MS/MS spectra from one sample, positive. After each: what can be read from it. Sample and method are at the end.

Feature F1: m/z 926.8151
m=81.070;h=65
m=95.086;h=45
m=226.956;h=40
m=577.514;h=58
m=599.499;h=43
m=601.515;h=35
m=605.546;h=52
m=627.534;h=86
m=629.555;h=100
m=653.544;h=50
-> The ion is C59H108NO6+. A better scan would help confirm this. tR 21.8 min. CE 25.

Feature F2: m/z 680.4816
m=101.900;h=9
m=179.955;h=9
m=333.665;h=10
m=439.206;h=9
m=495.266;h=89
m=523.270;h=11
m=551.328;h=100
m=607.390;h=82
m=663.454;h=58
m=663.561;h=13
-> [M+NH4]+ of C42H63O4P; probably Tris(2,4-di-tert-butylphenyl)phosphate, CC(C)(C)c1ccc(OP(=O)(Oc2ccc(C(C)(C)C)cc2C(C)(C)C)Oc2ccc(C(C)(C)C)cc2C(C)(C)C)c(C(C)(C)C)c1 or a near isomer. Estimated probability 0.75. tR 21.8 min. CE 25.
Assigned peaks: 439.206 C26H32O4P+ | 495.266 C30H40O4P+ loss of C12H27N | 551.328 C34H48O4P+ loss of C8H19N | 607.390 C38H56O4P+ loss of C4H11N | 663.454 C42H64O4P+ loss of NH3
Chance of each structure for C42H63O4P [M+NH4]+: 36% Tris(2,4-di-tert-butylphenyl)phosphate, CC(C)(C)c1ccc(OP(=O)(Oc2ccc(C(C)(C)C)cc2C(C)(C)C)Oc2ccc(C(C)(C)C)cc2C(C)(C)C)c(C(C)(C)C)c1 | 4% tris(3,5-ditert-butylphenyl) phosphate, CC(C)(C)c1cc(OP(=O)(Oc2cc(C(C)(C)C)cc(C(C)(C)C)c2)Oc2cc(C(C)(C)C)cc(C(C)(C)C)c2)cc(C(C)(C)C)c1 | 60% other

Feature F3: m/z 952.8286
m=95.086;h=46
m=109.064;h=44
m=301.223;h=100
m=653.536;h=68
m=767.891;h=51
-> The ion is C59H111NNaO6+. This ion alone may not settle the call. Estimated probability 0.97. tR 21.8 min. CE 25.
Assigned peaks: 95.086 C7H11+ | 109.064 C7H9O+ | 653.536 C40H72NNaO4+•

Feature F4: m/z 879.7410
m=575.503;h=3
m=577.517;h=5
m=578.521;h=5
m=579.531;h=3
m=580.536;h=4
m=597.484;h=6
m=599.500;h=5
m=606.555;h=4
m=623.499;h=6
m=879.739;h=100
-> The ion is C55H100NaO6+. A better scan would help confirm this. Estimated probability 0.95. tR 21.8 min. CE 25.
Assigned peaks: 577.517 C35H70NaO4+ | 579.531 C35H72NaO4+ | 597.484 C37H66NaO4+ | 599.500 C37H68NaO4+ | 879.739 precursor

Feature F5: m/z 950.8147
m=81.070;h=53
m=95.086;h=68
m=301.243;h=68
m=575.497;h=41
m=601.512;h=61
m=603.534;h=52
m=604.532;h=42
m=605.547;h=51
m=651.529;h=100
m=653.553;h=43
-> The ion is C61H108NO6+. tR 21.8 min. CE 25.

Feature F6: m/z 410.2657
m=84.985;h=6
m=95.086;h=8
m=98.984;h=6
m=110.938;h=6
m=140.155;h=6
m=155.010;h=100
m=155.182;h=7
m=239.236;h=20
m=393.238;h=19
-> Ion formula probably C19H41NO6P+. A better scan would help confirm this. Estimated probability 0.87. tR 21.9 min. CE 25.
Assigned peaks: 95.086 C7H11+ | 98.984 H4O4P+ | 155.010 C3H8O5P+
Chance of each structure for C19H37O6P [M+NH4]+: 30% CPA(16:0/0:0), CCCCCCCCCCCCCCCC(=O)OCC1COP(=O)(O)O1 | 70% other

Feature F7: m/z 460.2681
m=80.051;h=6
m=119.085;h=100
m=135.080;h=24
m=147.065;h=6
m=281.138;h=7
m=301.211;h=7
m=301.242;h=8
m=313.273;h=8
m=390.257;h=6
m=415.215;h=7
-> Ion formula probably C26H38NO6+. A better scan would help confirm this. Estimated probability 0.85. tR 21.9 min. CE 25.
Assigned peaks: 119.085 C9H11+ | 147.065 C6H11O4+ | 281.138 C15H21O5+ loss of C11H17NO

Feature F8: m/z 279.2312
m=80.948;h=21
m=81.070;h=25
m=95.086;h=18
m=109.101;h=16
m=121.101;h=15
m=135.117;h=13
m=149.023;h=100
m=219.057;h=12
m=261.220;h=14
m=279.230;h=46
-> The ion is C18H31O2+. The spectrum may be mixed. tR 21.9 min. CE 25.

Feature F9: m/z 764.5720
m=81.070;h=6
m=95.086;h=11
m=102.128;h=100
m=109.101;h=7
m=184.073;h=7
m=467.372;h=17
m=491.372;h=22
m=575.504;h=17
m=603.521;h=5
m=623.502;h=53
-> By mass alone: 109.101 C8H13+, 102.128 C6H16N+, 95.086 C7H11+, 81.070 C6H9+. Formula: undetermined. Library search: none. The spectrum may be mixed. tR 21.9 min. CE 25.

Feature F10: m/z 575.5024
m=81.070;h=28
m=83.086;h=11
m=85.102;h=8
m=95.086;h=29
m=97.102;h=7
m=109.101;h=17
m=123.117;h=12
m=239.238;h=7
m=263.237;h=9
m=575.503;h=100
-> Ion formula probably C37H67O4+. This spectrum alone may not be enough to confirm it. Estimated probability 0.78. tR 21.9 min. CE 25.
Assigned peaks: 81.070 C6H9+ | 83.086 C6H11+ | 85.102 C6H13+ | 95.086 C7H11+ | 97.102 C7H13+ | 109.101 C8H13+ | 123.117 C9H15+ | 239.238 C16H31O+ | 263.237 C18H31O+ | 575.503 precursor

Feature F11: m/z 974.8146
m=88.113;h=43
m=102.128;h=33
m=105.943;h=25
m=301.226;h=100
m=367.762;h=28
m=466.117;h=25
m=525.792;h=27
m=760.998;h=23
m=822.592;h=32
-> Ion formula probably C63H108NO6+. Estimated probability 0.78. tR 21.9 min. CE 25.

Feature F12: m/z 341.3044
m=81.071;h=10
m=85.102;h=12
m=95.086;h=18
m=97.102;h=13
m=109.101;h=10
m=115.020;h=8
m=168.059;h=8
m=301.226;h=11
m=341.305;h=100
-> Tentatively the lipid MG 18:0 (C21H42O4, [M+H-H2O]+). Estimated probability 0.62. tR 21.9 min. CE 25.
Assigned peaks: 81.071 C6H9+ | 85.102 C6H13+ | 95.086 C7H11+ | 97.102 C7H13+ | 109.101 C8H13+ | 341.305 precursor

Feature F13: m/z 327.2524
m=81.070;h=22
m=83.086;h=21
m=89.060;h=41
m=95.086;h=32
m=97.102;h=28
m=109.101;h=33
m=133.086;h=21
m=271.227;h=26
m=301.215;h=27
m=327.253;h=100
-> Ion formula probably C19H35O4+. Estimated probability 0.81. tR 21.9 min. CE 25.
Assigned peaks: 81.070 C6H9+ | 83.086 C6H11+ | 95.086 C7H11+ | 97.102 C7H13+ | 109.101 C8H13+ | 271.227 C16H31O3+ loss of C3H4O | 327.253 precursor

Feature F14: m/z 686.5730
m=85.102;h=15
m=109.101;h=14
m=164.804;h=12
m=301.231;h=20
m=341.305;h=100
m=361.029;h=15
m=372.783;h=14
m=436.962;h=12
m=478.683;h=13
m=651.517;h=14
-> Ion formula probably C43H76NO5+. tR 21.9 min. CE 25.
Assigned peaks: 85.102 C6H13+ | 109.101 C8H13+ | 341.305 C21H41O3+

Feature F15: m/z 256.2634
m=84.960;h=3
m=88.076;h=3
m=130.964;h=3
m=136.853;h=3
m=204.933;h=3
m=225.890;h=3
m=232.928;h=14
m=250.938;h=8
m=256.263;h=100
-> Likely inorganic or metal-containing ion. Estimated probability 0.80. tR 21.9 min. CE 25.

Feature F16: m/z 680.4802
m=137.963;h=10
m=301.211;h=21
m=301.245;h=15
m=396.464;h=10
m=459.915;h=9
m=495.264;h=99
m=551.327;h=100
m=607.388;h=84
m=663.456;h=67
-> The ion is C42H67NO4P+. This ion alone may not settle the call. tR 21.9 min. CE 25.

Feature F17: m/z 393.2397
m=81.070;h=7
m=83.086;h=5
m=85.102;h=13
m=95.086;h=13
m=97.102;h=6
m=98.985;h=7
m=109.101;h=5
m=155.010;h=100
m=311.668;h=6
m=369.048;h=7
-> Ion formula probably C19H38O6P+. Estimated probability 0.86. tR 21.9 min. CE 25.
Assigned peaks: 81.070 C6H9+ | 83.086 C6H11+ | 85.102 C6H13+ | 95.086 C7H11+ | 97.102 C7H13+ | 98.985 H4O4P+ | 109.101 C8H13+ | 155.010 C3H8O5P+
Chance of each structure for C19H37O6P [M+H]+: 44% CPA(16:0/0:0), CCCCCCCCCCCCCCCC(=O)OCC1COP(=O)(O)O1 | 56% other

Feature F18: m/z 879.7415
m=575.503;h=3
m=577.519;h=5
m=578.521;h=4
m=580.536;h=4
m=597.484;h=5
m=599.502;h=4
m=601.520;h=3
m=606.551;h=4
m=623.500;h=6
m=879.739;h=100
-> Likely formula C55H100O6 ([M+Na]+, ion C55H100NaO6+). A better scan would help confirm this. Estimated probability 0.90. tR 21.9 min. CE 25.
Assigned peaks: 597.484 C37H66NaO4+ | 623.500 C39H68NaO4+ | 879.739 precursor

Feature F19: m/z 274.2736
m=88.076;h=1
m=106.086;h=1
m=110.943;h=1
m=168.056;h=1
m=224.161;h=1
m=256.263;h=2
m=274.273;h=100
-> Tentatively Lauryldiethanolamine, CCCCCCCCCCCCN(CCO)CCO or a related isomer (C16H35NO2, [M+H]+). Estimated probability 0.62. tR 21.9 min. CE 25.
Assigned peaks: 88.076 C4H10NO+ loss of C12H26O | 106.086 C4H12NO2+ loss of C12H24 | 256.263 C16H34NO+ loss of H2O | 274.273 precursor
Chance of each structure: 62% Lauryldiethanolamine, CCCCCCCCCCCCN(CCO)CCO as [M+H]+ | 7% Palmitic acid, CCCCCCCCCCCCCCCC(=O)O as [M+NH4]+ | 31% other

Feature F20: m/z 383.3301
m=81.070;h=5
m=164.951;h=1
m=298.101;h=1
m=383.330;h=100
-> Ion formula probably C27H43O+. Likely class: Steroids and steroid derivatives. Estimated probability 0.90. tR 22.0 min. CE 25.
Assigned peaks: 81.070 C6H9+ | 383.330 precursor
Chance of each structure for C27H42O [M+H]+: 36% 3,5-cholestadien-7-one, CC(C)CCCC(C)C1CCC2C3C(=O)C=C4C=CCCC4(C)C3CCC12C | 64% other

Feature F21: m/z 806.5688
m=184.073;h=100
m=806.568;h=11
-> Likely formula C46H80NO8P ([M+H]+, ion C46H81NO8P+). Estimated probability 0.88. tR 22.0 min. CE 25.
Assigned peaks: 184.073 C5H15NO4P+ | 806.568 precursor

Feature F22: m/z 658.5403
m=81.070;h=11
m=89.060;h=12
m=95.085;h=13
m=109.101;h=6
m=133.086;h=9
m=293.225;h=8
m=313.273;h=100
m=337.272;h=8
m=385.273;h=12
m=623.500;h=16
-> The ion is C41H72NO5+. A better scan would help confirm this. tR 22.0 min. CE 25.

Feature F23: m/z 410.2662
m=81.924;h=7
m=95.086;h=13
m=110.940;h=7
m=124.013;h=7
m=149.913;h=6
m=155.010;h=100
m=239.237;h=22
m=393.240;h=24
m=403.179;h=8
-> [M+NH4]+ of C19H37O6P; probably CPA(16:0/0:0), CCCCCCCCCCCCCCCC(=O)OCC1COP(=O)(O)O1 or a near isomer. A better scan would help confirm this. Estimated probability 0.71. tR 22.0 min. CE 25.
Assigned peaks: 95.086 C7H11+ | 155.010 C3H8O5P+ | 239.237 C16H31O+ loss of C3H10NO5P | 393.240 C19H38O6P+ loss of NH3
Chance of each structure for C19H37O6P [M+NH4]+: 71% CPA(16:0/0:0), CCCCCCCCCCCCCCCC(=O)OCC1COP(=O)(O)O1 | 29% other

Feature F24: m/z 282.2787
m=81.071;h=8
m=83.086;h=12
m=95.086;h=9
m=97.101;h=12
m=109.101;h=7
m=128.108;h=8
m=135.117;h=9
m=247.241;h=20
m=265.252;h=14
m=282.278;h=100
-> The ion is C18H36NO+. Likely class: Fatty Acyls. Estimated probability 1.00. tR 22.0 min. CE 25.
Assigned peaks: 81.071 C6H9+ | 83.086 C6H11+ loss of C12H25NO | 95.086 C7H11+ loss of C11H25NO | 97.101 C7H13+ loss of C11H23NO | 109.101 C8H13+ loss of C10H23NO | 128.108 C7H14NO+ loss of C11H22 | 135.117 C10H15+ loss of C8H21NO | 265.252 C18H33O+ loss of NH3 | 282.278 precursor

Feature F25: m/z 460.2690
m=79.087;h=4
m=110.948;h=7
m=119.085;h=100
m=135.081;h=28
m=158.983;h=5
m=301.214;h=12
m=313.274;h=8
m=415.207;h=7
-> By mass alone: 135.081 C9H11O+, 119.085 C9H11+. Formula: undetermined. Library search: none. tR 22.0 min. CE 25.

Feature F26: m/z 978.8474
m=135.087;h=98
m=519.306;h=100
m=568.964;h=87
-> Ion formula probably C63H112NO6+. tR 22.0 min. CE 25.

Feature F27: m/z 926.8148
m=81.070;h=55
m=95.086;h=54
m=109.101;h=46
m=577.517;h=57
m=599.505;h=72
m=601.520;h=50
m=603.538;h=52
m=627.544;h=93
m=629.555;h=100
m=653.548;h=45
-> The ion is C59H108NO6+. Likely class: Glycerolipids. Estimated probability 0.98. tR 22.0 min. CE 25.
Assigned peaks: 81.070 C6H9+ | 95.086 C7H11+ | 109.101 C8H13+ | 599.505 C39H67O4+ | 601.520 C39H69O4+ | 603.538 C39H71O4+

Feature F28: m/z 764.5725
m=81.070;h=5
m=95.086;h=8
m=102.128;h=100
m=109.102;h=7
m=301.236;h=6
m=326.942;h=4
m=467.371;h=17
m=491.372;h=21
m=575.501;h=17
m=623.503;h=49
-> By mass alone: 109.102 C8H13+, 102.128 C6H16N+, 95.086 C7H11+, 81.070 C6H9+. Formula: undetermined. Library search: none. The spectrum may be mixed. tR 22.0 min. CE 25.

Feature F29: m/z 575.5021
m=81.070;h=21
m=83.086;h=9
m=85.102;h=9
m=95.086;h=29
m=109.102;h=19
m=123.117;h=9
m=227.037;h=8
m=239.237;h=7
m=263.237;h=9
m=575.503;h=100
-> Ion formula probably C37H67O4+. tR 22.0 min. CE 25.
Assigned peaks: 81.070 C6H9+ | 83.086 C6H11+ | 85.102 C6H13+ | 95.086 C7H11+ | 109.102 C8H13+ | 123.117 C9H15+ | 239.237 C16H31O+ | 263.237 C18H31O+ | 575.503 precursor

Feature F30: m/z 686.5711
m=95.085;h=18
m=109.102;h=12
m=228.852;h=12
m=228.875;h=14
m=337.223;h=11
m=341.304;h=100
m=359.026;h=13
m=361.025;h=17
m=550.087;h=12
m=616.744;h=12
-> The ion is C43H76NO5+. A better scan would help confirm this. tR 22.0 min. CE 25.

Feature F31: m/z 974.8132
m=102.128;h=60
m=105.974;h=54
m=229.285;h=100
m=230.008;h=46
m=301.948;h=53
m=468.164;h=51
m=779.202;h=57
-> Ion formula probably C63H108NO6+. A better scan would help confirm this. tR 22.0 min. CE 25.

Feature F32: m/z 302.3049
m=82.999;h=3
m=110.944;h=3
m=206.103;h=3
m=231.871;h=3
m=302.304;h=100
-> Ion formula probably C18H40NO2+. tR 22.0 min. CE 25.

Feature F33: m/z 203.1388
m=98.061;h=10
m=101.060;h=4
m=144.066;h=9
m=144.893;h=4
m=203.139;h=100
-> Ion formula probably C9H19N2O3+. Estimated probability 0.71. tR 22.0 min. CE 25.
Assigned peaks: 98.061 C5H8NO+ loss of C4H11NO2 | 101.060 C5H9O2+ loss of C4H10N2O | 144.066 C6H10NO3+ loss of C3H9N | 203.139 precursor

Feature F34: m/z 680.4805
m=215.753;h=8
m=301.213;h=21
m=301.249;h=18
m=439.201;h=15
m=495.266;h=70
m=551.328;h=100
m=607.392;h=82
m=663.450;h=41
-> [M+NH4]+ of C42H63O4P; probably Tris(2,4-di-tert-butylphenyl)phosphate, CC(C)(C)c1ccc(OP(=O)(Oc2ccc(C(C)(C)C)cc2C(C)(C)C)Oc2ccc(C(C)(C)C)cc2C(C)(C)C)c(C(C)(C)C)c1 or a near isomer. Likely class: Organic phosphoric acids and derivatives. Estimated probability 0.75. tR 22.0 min. CE 25.
Assigned peaks: 495.266 C30H40O4P+ loss of C12H27N | 551.328 C34H48O4P+ loss of C8H19N | 607.392 C38H56O4P+ loss of C4H11N
Chance of each structure for C42H63O4P [M+NH4]+: 36% Tris(2,4-di-tert-butylphenyl)phosphate, CC(C)(C)c1ccc(OP(=O)(Oc2ccc(C(C)(C)C)cc2C(C)(C)C)Oc2ccc(C(C)(C)C)cc2C(C)(C)C)c(C(C)(C)C)c1 | 4% tris(3,5-ditert-butylphenyl) phosphate, CC(C)(C)c1cc(OP(=O)(Oc2cc(C(C)(C)C)cc(C(C)(C)C)c2)Oc2cc(C(C)(C)C)cc(C(C)(C)C)c2)cc(C(C)(C)C)c1 | 60% other

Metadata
Organism: Mus musculus
MS platform: Thermo Q Exactive Plus Orbitrap
Method: positive mode, reversed phase C18
Genotype: wild type
Treatment: 24 h fasting, no NAC
Material: liver
Run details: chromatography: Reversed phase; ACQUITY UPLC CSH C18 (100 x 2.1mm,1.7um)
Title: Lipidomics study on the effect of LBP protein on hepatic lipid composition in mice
